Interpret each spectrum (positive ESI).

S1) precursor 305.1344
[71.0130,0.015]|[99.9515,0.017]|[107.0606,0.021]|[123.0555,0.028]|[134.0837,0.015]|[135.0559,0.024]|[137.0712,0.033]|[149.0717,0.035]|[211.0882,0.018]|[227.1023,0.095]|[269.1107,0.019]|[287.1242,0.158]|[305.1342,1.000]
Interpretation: [M+H]+ of C12H20N2O7; a weak lead is Deoxyfructosazine, OCC(O)C(O)Cc1cnc(C(O)C(O)C(O)CO)cn1 or something close to it. Likely class: Diazines. RT = 93 s.
Structure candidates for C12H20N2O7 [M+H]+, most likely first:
  Deoxyfructosazine, OCC(O)C(O)Cc1cnc(C(O)C(O)C(O)CO)cn1: 28%
  OCC(O)C(O)Cc1cncc(C(O)C(O)C(O)CO)n1: 24%
  OCC(O)CC(O)c1cnc(C(O)C(O)C(O)CO)cn1: 3%
  not listed: 45%

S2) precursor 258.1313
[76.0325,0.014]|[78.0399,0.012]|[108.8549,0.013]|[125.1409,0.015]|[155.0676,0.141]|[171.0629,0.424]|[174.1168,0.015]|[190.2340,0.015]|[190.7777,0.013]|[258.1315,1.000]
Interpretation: Tentative composition C10H21NNaO5+. RT = 93 s

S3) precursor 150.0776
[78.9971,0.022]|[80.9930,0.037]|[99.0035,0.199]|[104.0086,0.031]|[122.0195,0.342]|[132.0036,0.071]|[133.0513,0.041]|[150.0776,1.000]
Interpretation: Tentative composition C6H8N5+. RT = 93 s

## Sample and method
Sample origin: Camellia sinensis
Mass spectrometer: Thermo Q-Exactive Focus
Study design: Chemical diversity of Chinese dark teas of different types, brands and storage ages was profiled by LC-MS. Metabolites shared between the teas and fungi isolated from them were compared.
Material: dark tea leaves
Treatment: Liubao tea
Factory: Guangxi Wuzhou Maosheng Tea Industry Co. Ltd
Time: 4 years storage
Title: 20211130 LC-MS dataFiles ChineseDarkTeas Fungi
